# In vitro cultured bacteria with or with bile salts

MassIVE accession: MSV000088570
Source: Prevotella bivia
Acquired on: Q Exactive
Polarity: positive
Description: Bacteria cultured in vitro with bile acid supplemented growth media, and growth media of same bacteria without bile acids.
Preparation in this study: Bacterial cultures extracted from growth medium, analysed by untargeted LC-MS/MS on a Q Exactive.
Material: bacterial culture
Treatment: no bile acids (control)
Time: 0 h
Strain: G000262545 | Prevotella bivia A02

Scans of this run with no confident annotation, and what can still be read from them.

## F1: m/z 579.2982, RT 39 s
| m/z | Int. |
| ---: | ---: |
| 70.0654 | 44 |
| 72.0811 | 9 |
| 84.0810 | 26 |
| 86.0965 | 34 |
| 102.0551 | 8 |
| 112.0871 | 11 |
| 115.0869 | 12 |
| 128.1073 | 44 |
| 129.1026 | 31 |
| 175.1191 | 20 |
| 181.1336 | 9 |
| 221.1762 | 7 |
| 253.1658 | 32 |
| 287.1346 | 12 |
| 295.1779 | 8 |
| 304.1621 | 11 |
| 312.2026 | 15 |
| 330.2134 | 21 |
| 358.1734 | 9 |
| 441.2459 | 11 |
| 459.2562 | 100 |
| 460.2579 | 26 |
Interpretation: Small ions: 129.1026 C6H13N2O+, 128.1073 C7H14NO+, 115.0869 C5H11N2O+, 112.0871 C5H10N3+, 102.0551 C4H8NO2+, 86.0965 C5H12N+, 84.0810 C5H10N+, 72.0811 C4H10N+, 70.0654 C4H8N+. Possible markers: 86.0965 (leucine or isoleucine immonium), 84.0810 (lysine or pipecolate immonium), 70.0654 (proline immonium).

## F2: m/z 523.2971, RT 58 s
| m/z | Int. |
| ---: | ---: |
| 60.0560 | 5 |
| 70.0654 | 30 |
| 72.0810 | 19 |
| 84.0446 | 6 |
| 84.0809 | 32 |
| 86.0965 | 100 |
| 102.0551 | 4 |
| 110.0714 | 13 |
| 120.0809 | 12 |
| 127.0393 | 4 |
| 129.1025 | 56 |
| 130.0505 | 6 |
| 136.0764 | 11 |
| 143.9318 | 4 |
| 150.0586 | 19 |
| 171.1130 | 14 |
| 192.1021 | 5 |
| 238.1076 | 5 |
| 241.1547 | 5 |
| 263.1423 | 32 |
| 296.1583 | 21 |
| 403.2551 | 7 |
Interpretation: Ranked ion formulas (unconfirmed): C22H43N4O10+ (92% of fragment height). Small ions: 171.1130 C8H15N2O2+, 136.0764 C8H10NO+, 130.0505 C5H8NO3+, 129.1025 C6H13N2O+, 120.0809 C8H10N+, 110.0714 C5H8N3+, 86.0965 C5H12N+, 84.0809 C5H10N+, 84.0446 C4H6NO+, 72.0810 C4H10N+, 70.0654 C4H8N+. Possible markers: 86.0965 (leucine or isoleucine immonium), 84.0809 (lysine or pipecolate immonium), 70.0654 (proline immonium).

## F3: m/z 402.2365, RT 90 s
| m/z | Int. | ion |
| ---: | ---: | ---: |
| 55.0548 | 5 | C4H7+ |
| 60.0450 | 5 | C2H6NO+ |
| 70.0655 | 50 | C4H8N+ |
| 72.0811 | 69 | C4H10N+ |
| 74.0604 | 5 | C3H8NO+ |
| 84.0446 | 10 | C4H6NO+ |
| 84.0810 | 21 | C5H10N+ |
| 86.0965 | 100 | C5H12N+ |
| 87.0555 | 9 | C3H7N2O+ |
| 102.0550 | 7 | C4H8NO2+ |
| 110.0715 | 6 | C5H8N3+ |
| 112.0871 | 5 | C5H10N3+ |
| 129.1024 | 24 | C6H13N2O+ |
| 136.0761 | 5 | C8H10NO+ |
| 143.1182 | 22 | C7H15N2O+ |
| 157.0974 | 8 | C7H13N2O2+ |
| 159.1128 | 6 | C7H15N2O2+ |
| 171.1131 | 14 | C8H15N2O2+ |
| 173.0927 | 5 | C7H13N2O3+ |
| 189.1241 | 5 | C8H17N2O3+ |
| 201.1242 | 11 | C9H17N2O3+ |
| 214.1194 | 5 | C9H16N3O3+ |
Interpretation: Tentative composition C17H32N5O6+. This scan alone may not settle the call.

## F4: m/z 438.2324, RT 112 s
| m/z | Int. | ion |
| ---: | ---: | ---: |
| 60.0449 | 6 | C2H6NO+ |
| 70.0654 | 73 | C4H8N+ |
| 72.0811 | 53 | C4H10N+ |
| 84.0446 | 15 | C4H6NO+ |
| 84.0809 | 40 | C5H10N+ |
| 86.0965 | 46 | C5H12N+ |
| 102.0552 | 6 | C4H8NO2+ |
| 110.0714 | 56 | C5H8N3+ |
| 120.0813 | 12 | C8H10N+ |
| 129.0660 | 7 | C5H9N2O2+ |
| 129.1024 | 43 | C6H13N2O+ |
| 136.0760 | 22 | C8H10NO+ |
| 143.1185 | 11 | C7H15N2O+ |
| 171.1133 | 8 | C8H15N2O2+ |
| 195.0884 | 6 | C8H11N4O2+ |
| 269.1613 | 16 | C12H21N4O3+ |
| 282.1426 | 18 | C11H21N3NaO4+ |
| 335.2061 | 26 | C15H28N4NaO3+ |
| 336.2098 | 7 |  |
| 381.2114 | 9 | C16H30N4NaO5+ (C2H3NO lost) |
| 382.2150 | 6 |  |
| 438.2325 | 100 | C18H33N5NaO6+ (precursor) |
Interpretation: C18H33N5NaO6+; most likely C18H33N5O6 as [M+Na]+. No structure assigned.

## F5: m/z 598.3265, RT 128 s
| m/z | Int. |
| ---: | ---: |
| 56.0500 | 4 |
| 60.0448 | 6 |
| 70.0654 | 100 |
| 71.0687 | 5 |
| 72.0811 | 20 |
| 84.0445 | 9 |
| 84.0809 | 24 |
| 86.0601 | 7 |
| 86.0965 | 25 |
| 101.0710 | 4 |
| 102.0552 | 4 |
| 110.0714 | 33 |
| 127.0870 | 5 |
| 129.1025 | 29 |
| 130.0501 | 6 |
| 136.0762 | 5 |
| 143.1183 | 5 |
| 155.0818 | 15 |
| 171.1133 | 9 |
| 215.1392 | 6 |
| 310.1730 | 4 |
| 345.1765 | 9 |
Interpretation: Small ions: 171.1133 C8H15N2O2+, 155.0818 C7H11N2O2+, 143.1183 C7H15N2O+, 136.0762 C8H10NO+, 130.0501 C5H8NO3+, 129.1025 C6H13N2O+, 110.0714 C5H8N3+, 86.0965 C5H12N+, 86.0601 C4H8NO+, 84.0809 C5H10N+, 84.0445 C4H6NO+, 72.0811 C4H10N+, 70.0654 C4H8N+, 60.0448 C2H6NO+. Possible markers: 110.0714 (histidine immonium), 86.0965 (leucine or isoleucine immonium), 84.0809 (lysine or pipecolate immonium).

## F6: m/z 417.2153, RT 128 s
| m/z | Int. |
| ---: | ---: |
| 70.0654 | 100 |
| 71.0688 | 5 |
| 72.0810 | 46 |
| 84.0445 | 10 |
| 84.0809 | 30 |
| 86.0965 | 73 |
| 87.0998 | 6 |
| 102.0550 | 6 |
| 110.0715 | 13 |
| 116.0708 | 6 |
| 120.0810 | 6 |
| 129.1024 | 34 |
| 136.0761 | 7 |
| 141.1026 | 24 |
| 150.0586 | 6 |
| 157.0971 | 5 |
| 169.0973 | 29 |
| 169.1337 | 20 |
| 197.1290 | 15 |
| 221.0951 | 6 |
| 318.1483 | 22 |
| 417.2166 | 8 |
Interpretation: Small ions: 169.1337 C9H17N2O+, 169.0973 C8H13N2O2+, 157.0971 C7H13N2O2+, 141.1026 C7H13N2O+, 136.0761 C8H10NO+, 129.1024 C6H13N2O+, 120.0810 C8H10N+, 116.0708 C5H10NO2+, 110.0715 C5H8N3+, 102.0550 C4H8NO2+, 86.0965 C5H12N+, 84.0809 C5H10N+, 84.0445 C4H6NO+, 72.0810 C4H10N+, 70.0654 C4H8N+. Possible markers: 86.0965 (leucine or isoleucine immonium), 84.0809 (lysine or pipecolate immonium), 70.0654 (proline immonium).

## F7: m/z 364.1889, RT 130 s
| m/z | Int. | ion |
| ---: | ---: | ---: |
| 60.0449 | 6 | C2H6NO+ |
| 69.0702 | 6 | C5H9+ |
| 70.0654 | 90 | C4H8N+ |
| 72.0811 | 16 | C4H10N+ |
| 74.0603 | 14 | C3H8NO+ |
| 84.0445 | 8 | C4H6NO+ |
| 84.0809 | 18 | C5H10N+ |
| 86.0965 | 100 | C5H12N+ |
| 110.0714 | 10 | C5H8N3+ |
| 120.0809 | 11 | C8H10N+ |
| 129.1024 | 15 | C6H13N2O+ |
| 136.0761 | 15 | C8H10NO+ |
| 142.1229 | 10 | C8H16NO+ |
| 150.0585 | 11 | C5H12NO2S+ |
| 157.1336 | 22 | C8H17N2O+ |
| 166.0864 | 6 | C9H12NO2+ |
| 171.1128 | 16 | C8H15N2O2+ |
| 187.1444 | 23 | C9H19N2O2+ |
| 199.1082 | 13 | C9H15N2O3+ |
| 215.1391 | 10 | C10H19N2O3+ |
| 251.1059 | 14 | C9H19N2O4S+ |
| 267.1339 | 8 | C13H19N2O4+ (C2H11NOS lost) |
Interpretation: Tentative composition C15H30N3O5S+.
Candidates for C15H29N3O5S [M+H]+, with the chance of each: Ile-Thr-Met, CCC(C)C(N)C(=O)NC(C(=O)NC(CCSC)C(=O)O)C(C)O 0.25; Leu-Thr-Met, CSCCC(NC(=O)C(NC(=O)C(N)CC(C)C)C(C)O)C(=O)O 0.05; something else 0.70

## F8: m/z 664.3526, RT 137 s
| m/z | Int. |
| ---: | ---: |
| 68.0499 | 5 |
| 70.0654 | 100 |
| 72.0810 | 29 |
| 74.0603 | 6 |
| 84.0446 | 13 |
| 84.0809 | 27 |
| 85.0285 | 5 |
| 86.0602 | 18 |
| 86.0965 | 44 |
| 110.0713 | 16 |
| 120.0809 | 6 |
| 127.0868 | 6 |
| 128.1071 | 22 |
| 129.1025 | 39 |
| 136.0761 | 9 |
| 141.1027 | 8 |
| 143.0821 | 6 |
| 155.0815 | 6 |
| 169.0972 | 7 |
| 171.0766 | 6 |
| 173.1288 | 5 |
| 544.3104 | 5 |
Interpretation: Small ions: 171.0766 C7H11N2O3+, 169.0972 C8H13N2O2+, 155.0815 C7H11N2O2+, 143.0821 C6H11N2O2+, 141.1027 C7H13N2O+, 136.0761 C8H10NO+, 129.1025 C6H13N2O+, 128.1071 C7H14NO+, 127.0868 C6H11N2O+, 120.0809 C8H10N+, 110.0713 C5H8N3+, 86.0965 C5H12N+, 86.0602 C4H8NO+, 84.0809 C5H10N+, 84.0446 C4H6NO+, 74.0603 C3H8NO+, 72.0810 C4H10N+, 70.0654 C4H8N+, 68.0499 C4H6N+. Possible markers: 110.0713 (histidine immonium), 86.0965 (leucine or isoleucine immonium), 84.0809 (lysine or pipecolate immonium).

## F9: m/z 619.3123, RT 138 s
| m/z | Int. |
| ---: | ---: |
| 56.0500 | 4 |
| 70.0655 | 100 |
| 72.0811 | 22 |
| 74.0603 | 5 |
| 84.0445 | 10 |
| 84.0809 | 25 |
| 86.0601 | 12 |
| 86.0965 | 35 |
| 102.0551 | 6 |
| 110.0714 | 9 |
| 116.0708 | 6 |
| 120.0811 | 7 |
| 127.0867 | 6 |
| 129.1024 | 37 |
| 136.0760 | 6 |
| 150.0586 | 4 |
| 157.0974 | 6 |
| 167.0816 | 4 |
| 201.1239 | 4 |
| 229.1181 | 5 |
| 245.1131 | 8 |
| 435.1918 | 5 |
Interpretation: Ranked ion formulas (unconfirmed): C34H43N4O7+ (100% of fragment height). Small ions: 157.0974 C7H13N2O2+, 136.0760 C8H10NO+, 129.1024 C6H13N2O+, 127.0867 C6H11N2O+, 120.0811 C8H10N+, 116.0708 C5H10NO2+, 110.0714 C5H8N3+, 102.0551 C4H8NO2+, 86.0965 C5H12N+, 86.0601 C4H8NO+, 84.0809 C5H10N+, 84.0445 C4H6NO+, 74.0603 C3H8NO+, 72.0811 C4H10N+, 70.0655 C4H8N+. Possible markers: 86.0965 (leucine or isoleucine immonium), 84.0809 (lysine or pipecolate immonium), 70.0655 (proline immonium).

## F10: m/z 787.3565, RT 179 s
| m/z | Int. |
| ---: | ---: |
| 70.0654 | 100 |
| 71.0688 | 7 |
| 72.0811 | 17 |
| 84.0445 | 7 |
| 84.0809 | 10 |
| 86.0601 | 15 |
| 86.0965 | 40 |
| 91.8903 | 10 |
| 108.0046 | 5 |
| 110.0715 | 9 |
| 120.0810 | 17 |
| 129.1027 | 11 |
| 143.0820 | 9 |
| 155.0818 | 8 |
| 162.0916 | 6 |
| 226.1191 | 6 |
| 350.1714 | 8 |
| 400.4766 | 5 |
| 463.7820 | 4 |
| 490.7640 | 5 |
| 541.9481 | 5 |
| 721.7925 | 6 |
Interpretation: Small ions: 155.0818 C7H11N2O2+, 143.0820 C6H11N2O2+, 129.1027 C6H13N2O+, 120.0810 C8H10N+, 110.0715 C5H8N3+, 86.0965 C5H12N+, 86.0601 C4H8NO+, 84.0809 C5H10N+, 84.0445 C4H6NO+, 72.0811 C4H10N+, 70.0654 C4H8N+. Possible markers: 120.0810 (phenylalanine immonium), 86.0965 (leucine or isoleucine immonium), 70.0654 (proline immonium).

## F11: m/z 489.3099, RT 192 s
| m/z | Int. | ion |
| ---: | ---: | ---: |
| 70.0654 | 27 | C4H8N+ |
| 72.0811 | 10 | C4H10N+ |
| 84.0809 | 19 | C5H10N+ |
| 86.0965 | 100 | C5H12N+ |
| 87.1001 | 5 |  |
| 104.0530 | 7 | C4H10NS+ |
| 110.0715 | 14 | C5H8N3+ |
| 120.0810 | 18 | C8H10N+ |
| 126.0916 | 24 | C7H12NO+ |
| 152.0707 | 55 | C8H10NO2+ |
| 154.0862 | 19 | C8H12NO2+ |
| 159.0921 | 9 | C10H11N2+ |
| 169.1339 | 9 | C9H17N2O+ |
| 183.1495 | 17 | C10H19N2O+ |
| 187.0876 | 5 | C11H11N2O+ |
| 199.1812 | 14 | C11H23N2O+ |
| 211.1448 | 10 | C11H19N2O2+ |
| 217.1371 | 10 | C10H21N2OS+ |
| 227.1761 | 6 | C12H23N2O2+ |
| 233.1652 | 8 | C14H21N2O+ |
| 245.1321 | 8 |  |
| 245.1863 | 9 | C12H25N2O3+ |
Interpretation: Tentative composition C23H45N4O5S+.

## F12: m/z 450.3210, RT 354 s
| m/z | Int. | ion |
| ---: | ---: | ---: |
| 89.0597 | 10 |  |
| 90.9767 | 5 |  |
| 125.1677 | 5 |  |
| 133.0863 | 7 |  |
| 151.0969 | 9 | C6H15O4+ from *OCCOCCOCCO |
| 170.0855 | 4 |  |
| 173.1326 | 100 | C13H17+ |
| 174.1360 | 12 |  |
| 185.1331 | 10 | C14H17+ |
| 186.7728 | 5 |  |
| 213.0759 | 4 | C10H13O5+ |
| 255.2109 | 17 | C19H27+ from *C1(C)CCCC2(C)c3ccc(C(C)C)cc3CCC12 |
| 256.2144 | 10 |  |
| 277.2996 | 5 |  |
| 327.2324 | 17 |  |
| 328.2365 | 5 |  |
Interpretation: Likely CC(C)c1ccc2c(c1)CCC1C(C)(C(=O)OCCOCCOCCO)CCCC21C (C26H40O5, [M+NH4]+). Class: Prenol lipids.
Candidates for C26H40O5 [M+NH4]+, with the chance of each: CC(C)c1ccc2c(c1)CCC1C(C)(C(=O)OCCOCCOCCO)CCCC21C 0.73; something else 0.27

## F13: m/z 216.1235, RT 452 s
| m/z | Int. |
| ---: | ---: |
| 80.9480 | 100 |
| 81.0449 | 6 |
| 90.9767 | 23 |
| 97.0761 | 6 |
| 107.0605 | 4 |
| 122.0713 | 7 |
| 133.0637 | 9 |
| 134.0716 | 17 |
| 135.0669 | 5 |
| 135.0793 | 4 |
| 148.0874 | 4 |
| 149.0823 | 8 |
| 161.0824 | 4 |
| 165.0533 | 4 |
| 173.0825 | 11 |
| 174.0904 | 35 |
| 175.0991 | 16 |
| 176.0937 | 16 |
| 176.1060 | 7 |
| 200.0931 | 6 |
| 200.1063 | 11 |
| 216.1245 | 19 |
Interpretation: Small ions: 173.0825 C9H9N4+, 149.0823 C7H9N4+, 135.0669 C6H7N4+, 134.0716 C7H8N3+, 122.0713 C6H8N3+, 97.0761 C5H9N2+, 81.0449 C4H5N2+.

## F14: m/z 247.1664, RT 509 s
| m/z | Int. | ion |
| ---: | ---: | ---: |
| 70.0320 | 3 |  |
| 84.9598 | 10 |  |
| 105.0208 | 3 |  |
| 117.1124 | 3 |  |
| 119.0685 | 3 |  |
| 124.0449 | 4 |  |
| 124.0871 | 100 | C6H10N3+ |
| 125.0904 | 9 |  |
| 147.8465 | 3 |  |
| 150.1287 | 4 |  |
| 176.1608 | 4 |  |
| 176.9725 | 6 |  |
| 189.1136 | 4 | C10H13N4+ (C2H6N2 lost) |
| 201.9335 | 7 |  |
| 206.9172 | 5 |  |
| 224.9271 | 34 |  |
| 232.7440 | 4 |  |
| 237.9085 | 10 |  |
| 247.1668 | 6 | C12H19N6+ (precursor) |
Interpretation: Tentative composition C12H19N6+.

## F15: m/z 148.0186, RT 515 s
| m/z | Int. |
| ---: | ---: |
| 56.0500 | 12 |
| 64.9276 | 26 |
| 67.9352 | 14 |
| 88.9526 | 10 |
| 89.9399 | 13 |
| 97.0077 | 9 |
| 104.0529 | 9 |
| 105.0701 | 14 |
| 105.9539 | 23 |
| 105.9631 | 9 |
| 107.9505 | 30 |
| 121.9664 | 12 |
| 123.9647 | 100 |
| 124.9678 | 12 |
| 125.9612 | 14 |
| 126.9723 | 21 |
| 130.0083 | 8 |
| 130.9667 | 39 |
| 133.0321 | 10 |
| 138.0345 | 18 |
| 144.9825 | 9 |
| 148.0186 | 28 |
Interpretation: Reads as inorganic or metal-containing ion.
